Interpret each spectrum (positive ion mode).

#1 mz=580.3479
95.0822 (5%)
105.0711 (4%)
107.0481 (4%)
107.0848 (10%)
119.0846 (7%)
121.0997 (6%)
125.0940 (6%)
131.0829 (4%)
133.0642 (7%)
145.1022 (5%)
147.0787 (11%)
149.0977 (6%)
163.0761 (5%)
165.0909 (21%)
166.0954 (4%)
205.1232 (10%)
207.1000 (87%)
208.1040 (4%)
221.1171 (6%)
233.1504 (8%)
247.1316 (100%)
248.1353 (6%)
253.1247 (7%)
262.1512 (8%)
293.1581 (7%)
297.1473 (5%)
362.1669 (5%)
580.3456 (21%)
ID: Tentative composition C31H50NO9+. Elutes at 6.7 min.
Peak formulas, by exact mass: 580.3456 = C31H50NO9+ (precursor); 297.1473 = C19H21O3+; 293.1581 = C13H25O7+; 247.1316 = C15H19O3+; 221.1171 = C13H17O3+; 207.1000 = C12H15O3+; 165.0909 = C10H13O2+; 147.0787 = C10H11O+; 133.0642 = C9H9O+; 119.0846 = C9H11+; 107.0848 = C8H11+; 107.0481 = C7H7O+

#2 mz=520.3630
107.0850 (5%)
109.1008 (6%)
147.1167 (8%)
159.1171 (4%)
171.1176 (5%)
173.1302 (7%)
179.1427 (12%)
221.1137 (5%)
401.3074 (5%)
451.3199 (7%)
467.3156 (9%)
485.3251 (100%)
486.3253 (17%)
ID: Tentative composition C30H50NO6+. Elutes at 6.9 min.
Peak formulas, by exact mass: 485.3251 = C30H45O5+ loss of H2O + NH3; 179.1427 = C12H19O+; 147.1167 = C11H15+; 109.1008 = C8H13+; 107.0850 = C8H11+

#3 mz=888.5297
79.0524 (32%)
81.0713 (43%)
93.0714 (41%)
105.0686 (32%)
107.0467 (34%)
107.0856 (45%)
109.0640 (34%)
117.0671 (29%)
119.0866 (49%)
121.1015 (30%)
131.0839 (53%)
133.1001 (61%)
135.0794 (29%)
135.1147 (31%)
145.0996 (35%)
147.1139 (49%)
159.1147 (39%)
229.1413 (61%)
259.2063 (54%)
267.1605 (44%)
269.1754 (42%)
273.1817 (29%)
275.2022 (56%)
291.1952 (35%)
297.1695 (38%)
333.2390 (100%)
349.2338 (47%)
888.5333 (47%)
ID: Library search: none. No formula scored well. By mass alone: 145.0996 C11H13+, 109.0640 C7H9O+, 107.0856 C8H11+, 105.0686 C8H9+. Elutes at 6.9 min.

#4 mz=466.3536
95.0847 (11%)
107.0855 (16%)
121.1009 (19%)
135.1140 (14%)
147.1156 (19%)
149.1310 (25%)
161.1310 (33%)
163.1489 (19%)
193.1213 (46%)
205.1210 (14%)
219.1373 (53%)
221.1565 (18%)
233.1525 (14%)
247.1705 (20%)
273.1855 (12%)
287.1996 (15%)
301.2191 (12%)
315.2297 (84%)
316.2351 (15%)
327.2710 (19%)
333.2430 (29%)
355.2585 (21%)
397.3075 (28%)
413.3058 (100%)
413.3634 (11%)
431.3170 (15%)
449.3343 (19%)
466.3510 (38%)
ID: Tentative composition C27H48NO5+. A better scan would help confirm this. Elutes at 6.9 min.

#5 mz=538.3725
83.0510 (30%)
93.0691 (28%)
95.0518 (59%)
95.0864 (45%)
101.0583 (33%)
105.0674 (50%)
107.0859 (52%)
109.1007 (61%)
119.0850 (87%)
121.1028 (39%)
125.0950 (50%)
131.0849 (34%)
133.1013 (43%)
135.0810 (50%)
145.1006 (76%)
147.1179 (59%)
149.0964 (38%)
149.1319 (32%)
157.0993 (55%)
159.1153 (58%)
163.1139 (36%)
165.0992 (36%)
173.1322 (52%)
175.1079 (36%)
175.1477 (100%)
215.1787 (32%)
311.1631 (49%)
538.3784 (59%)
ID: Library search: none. No formula scored well. By mass alone: 173.1322 C13H17+, 159.1153 C12H15+, 149.1319 C11H17+, 145.1006 C11H13+, 131.0849 C10H11+, 119.0850 C9H11+, 109.1007 C8H13+, 93.0691 C7H9+. Elutes at 7.0 min.

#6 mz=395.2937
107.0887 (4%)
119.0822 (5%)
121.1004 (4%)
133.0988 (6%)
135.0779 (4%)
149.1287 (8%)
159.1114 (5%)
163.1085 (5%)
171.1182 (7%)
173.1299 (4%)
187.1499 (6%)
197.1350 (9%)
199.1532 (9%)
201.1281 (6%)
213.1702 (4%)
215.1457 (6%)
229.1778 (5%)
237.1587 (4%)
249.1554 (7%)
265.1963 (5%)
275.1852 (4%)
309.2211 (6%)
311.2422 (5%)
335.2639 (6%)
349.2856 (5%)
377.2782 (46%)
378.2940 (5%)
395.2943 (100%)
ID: Tentative composition C27H39O2+. Elutes at 6.8 min.

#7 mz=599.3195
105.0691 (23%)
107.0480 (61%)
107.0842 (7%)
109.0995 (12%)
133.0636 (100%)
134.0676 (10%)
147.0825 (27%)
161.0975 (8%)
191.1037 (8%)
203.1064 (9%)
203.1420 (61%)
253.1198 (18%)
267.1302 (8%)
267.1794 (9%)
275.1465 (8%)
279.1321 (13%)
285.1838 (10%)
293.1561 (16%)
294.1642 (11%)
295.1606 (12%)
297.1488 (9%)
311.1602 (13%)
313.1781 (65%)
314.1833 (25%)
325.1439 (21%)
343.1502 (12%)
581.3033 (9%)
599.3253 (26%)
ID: Tentative composition C34H47O9+. Elutes at 6.7 min.
Peak formulas, by exact mass: 599.3253 = C34H47O9+ (precursor); 313.1781 = C20H25O3+; 285.1838 = C19H25O2+; 275.1465 = C13H23O6+; 267.1794 = C12H27O6+; 253.1198 = C17H17O2+; 203.1420 = C14H19O+; 203.1064 = C13H15O2+; 133.0636 = C9H9O+; 107.0842 = C8H11+; 107.0480 = C7H7O+; 105.0691 = C8H9+

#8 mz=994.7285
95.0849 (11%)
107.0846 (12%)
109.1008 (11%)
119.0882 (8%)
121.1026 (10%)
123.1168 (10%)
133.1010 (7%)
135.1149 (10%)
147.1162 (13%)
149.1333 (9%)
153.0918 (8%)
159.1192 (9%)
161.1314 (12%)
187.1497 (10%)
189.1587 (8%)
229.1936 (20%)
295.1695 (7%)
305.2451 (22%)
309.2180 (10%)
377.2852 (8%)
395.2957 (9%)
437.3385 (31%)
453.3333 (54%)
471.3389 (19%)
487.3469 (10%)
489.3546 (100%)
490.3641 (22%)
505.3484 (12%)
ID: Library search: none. No formula scored well. By mass alone: 147.1162 C11H15+, 123.1168 C9H15+, 109.1008 C8H13+, 107.0846 C8H11+, 95.0849 C7H11+. Elutes at 6.8 min.

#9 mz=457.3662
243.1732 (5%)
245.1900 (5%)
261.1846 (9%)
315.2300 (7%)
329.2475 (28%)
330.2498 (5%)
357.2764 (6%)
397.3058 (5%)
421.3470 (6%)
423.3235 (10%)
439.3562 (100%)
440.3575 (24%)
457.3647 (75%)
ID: C30H49O3+; most likely C30H48O3 as [M+H]+. No structure assigned. Elutes at 6.8 min.
Peak formulas, by exact mass: 457.3647 = C30H49O3+ (precursor); 439.3562 = C30H47O2+ loss of H2O; 423.3235 = C29H43O2+ loss of CH6O; 357.2764 = C24H37O2+ loss of C6H12O; 315.2300 = C21H31O2+ loss of C9H18O; 261.1846 = C17H25O2+ loss of C13H24O; 243.1732 = C17H23O+

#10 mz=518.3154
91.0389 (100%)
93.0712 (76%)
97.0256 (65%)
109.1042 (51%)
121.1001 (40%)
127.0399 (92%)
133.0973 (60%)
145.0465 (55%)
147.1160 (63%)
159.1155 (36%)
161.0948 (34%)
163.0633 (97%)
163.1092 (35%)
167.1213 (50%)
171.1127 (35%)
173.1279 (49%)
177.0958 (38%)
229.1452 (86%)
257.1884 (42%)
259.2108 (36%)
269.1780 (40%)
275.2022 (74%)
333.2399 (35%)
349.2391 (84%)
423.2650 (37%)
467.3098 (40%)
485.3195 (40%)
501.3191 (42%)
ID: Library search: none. No formula scored well. By mass alone: 159.1155 C12H15+, 147.1160 C11H15+, 91.0389 C3H7O3+. Elutes at 6.8 min.

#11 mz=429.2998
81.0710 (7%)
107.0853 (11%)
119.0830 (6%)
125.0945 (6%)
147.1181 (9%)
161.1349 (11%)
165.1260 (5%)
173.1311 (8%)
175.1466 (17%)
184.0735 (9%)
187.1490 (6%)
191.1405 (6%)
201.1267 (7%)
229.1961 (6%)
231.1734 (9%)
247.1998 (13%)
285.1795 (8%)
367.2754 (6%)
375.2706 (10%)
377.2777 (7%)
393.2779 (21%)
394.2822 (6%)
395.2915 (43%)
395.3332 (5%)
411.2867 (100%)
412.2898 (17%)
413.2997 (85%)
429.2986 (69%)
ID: The ion is C27H41O4+. Elutes at 6.7 min.

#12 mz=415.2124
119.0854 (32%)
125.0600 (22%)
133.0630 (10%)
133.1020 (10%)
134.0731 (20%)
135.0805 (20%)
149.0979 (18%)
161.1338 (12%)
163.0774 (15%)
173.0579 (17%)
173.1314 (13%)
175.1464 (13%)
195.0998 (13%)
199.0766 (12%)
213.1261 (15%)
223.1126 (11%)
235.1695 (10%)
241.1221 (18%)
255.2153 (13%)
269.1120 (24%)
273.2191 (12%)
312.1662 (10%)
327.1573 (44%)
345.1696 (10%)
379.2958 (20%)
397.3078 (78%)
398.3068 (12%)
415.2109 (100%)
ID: Tentative composition C24H31O6+. A better scan would help confirm this. Elutes at 6.8 min.

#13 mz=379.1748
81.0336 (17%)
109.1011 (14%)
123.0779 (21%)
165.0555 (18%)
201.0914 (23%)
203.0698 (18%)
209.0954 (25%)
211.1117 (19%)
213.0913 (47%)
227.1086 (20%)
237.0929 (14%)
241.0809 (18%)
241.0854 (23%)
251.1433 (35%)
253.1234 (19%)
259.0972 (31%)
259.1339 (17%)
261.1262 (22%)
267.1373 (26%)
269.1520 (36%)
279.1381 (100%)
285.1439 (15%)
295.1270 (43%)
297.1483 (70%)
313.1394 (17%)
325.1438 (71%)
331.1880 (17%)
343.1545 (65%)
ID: C20H27O7+; most likely C20H26O7 as [M+H]+. No structure assigned. Elutes at 6.9 min.

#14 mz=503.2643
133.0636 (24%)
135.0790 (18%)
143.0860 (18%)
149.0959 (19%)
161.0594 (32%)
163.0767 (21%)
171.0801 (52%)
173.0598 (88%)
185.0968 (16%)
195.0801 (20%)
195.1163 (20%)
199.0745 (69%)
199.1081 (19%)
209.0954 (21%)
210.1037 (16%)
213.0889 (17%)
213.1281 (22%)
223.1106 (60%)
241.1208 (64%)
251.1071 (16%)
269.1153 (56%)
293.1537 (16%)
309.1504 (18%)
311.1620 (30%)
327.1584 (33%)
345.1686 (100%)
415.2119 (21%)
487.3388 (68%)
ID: Tentative composition C28H39O8+. A better scan would help confirm this. Elutes at 6.8 min.
Peak formulas, by exact mass: 345.1686 = C20H25O5+ loss of C8H14O3; 327.1584 = C20H23O4+ loss of C8H16O4; 311.1620 = C20H23O3+ loss of C8H16O5; 269.1153 = C17H17O3+; 241.1208 = C16H17O2+; 223.1106 = C16H15O+; 213.0889 = C14H13O2+; 210.1037 = C15H14O+•; 209.0954 = C15H13O+; 199.0745 = C13H11O2+; 195.1163 = C15H15+; 195.0801 = C14H11O+; 171.0801 = C12H11O+; 161.0594 = C10H9O2+; 149.0959 = C10H13O+; 135.0790 = C9H11O+; 133.0636 = C9H9O+

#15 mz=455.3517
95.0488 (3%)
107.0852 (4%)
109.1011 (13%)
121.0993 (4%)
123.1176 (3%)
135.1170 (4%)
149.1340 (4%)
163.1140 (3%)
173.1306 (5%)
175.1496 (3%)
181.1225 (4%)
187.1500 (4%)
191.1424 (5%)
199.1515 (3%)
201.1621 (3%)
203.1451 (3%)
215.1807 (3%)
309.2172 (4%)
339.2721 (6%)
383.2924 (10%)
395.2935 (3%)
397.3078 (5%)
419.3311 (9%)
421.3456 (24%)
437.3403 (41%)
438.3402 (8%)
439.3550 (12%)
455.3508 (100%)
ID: C30H47O3+; most likely C30H46O3 as [M+H]+. No structure assigned. Elutes at 6.9 min.
Peak formulas, by exact mass: 455.3508 = C30H47O3+ (precursor); 437.3403 = C30H45O2+ loss of H2O; 397.3078 = C27H41O2+ loss of C3H6O; 395.2935 = C27H39O2+ loss of C3H8O; 383.2924 = C26H39O2+ loss of C4H8O; 201.1621 = C15H21+; 191.1424 = C13H19O+; 173.1306 = C13H17+; 135.1170 = C10H15+; 109.1011 = C8H13+; 107.0852 = C8H11+; 95.0488 = C6H7O+

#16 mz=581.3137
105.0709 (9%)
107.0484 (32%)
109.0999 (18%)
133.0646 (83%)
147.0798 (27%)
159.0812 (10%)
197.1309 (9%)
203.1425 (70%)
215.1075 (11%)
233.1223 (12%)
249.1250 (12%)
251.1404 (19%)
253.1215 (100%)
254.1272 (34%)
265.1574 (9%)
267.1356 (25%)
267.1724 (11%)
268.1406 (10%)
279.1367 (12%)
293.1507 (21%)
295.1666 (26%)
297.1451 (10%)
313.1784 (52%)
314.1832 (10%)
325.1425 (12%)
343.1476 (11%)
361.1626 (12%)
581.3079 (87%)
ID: Tentative composition C34H45O8+. Elutes at 6.9 min.
Peak formulas, by exact mass: 581.3079 = C34H45O8+ (precursor); 361.1626 = C20H25O6+; 325.1425 = C20H21O4+; 313.1784 = C20H25O3+; 295.1666 = C20H23O2+; 293.1507 = C20H21O2+; 279.1367 = C19H19O2+; 267.1724 = C19H23O+; 267.1356 = C18H19O2+; 265.1574 = C19H21O+; 253.1215 = C17H17O2+; 249.1250 = C18H17O+; 203.1425 = C14H19O+; 197.1309 = C15H17+; 147.0798 = C10H11O+; 133.0646 = C9H9O+; 109.0999 = C8H13+; 107.0484 = C7H7O+

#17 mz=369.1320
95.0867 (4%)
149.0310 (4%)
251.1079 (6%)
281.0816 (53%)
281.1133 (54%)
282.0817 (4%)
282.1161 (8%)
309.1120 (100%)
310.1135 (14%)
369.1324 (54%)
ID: Tentative composition C21H21O6+. Elutes at 6.6 min.

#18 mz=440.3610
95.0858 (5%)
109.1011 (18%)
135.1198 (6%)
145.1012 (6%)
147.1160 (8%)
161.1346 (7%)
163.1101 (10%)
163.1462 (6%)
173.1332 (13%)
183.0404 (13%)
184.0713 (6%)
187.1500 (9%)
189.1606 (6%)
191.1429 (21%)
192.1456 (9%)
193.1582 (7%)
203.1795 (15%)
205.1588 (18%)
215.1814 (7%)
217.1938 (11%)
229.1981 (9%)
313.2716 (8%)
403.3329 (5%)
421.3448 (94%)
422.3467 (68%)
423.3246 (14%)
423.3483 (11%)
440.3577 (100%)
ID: Tentative composition C30H47O2+. The selected precursor is its M+1 isotope peak. Elutes at 7.0 min.

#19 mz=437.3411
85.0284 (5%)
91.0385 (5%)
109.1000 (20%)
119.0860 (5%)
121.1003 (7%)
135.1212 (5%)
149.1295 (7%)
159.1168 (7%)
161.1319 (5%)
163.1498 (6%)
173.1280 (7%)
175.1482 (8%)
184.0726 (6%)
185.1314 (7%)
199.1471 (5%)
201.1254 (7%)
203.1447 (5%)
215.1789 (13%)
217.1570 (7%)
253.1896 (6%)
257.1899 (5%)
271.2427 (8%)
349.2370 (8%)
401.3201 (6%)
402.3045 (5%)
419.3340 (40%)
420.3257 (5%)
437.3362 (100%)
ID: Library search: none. No formula scored well. By mass alone: 109.1000 C8H13+, 91.0385 C3H7O3+, 85.0284 C4H5O2+. Elutes at 6.8 min.

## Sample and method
Organism or sample type: Euphorbia amygdaloides
MS platform: Maxis II q-TOF
Preparation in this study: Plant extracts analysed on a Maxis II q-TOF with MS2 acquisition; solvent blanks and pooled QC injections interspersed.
Project: Various plant parts
Tags: Euphorbia, LC-MS
Repository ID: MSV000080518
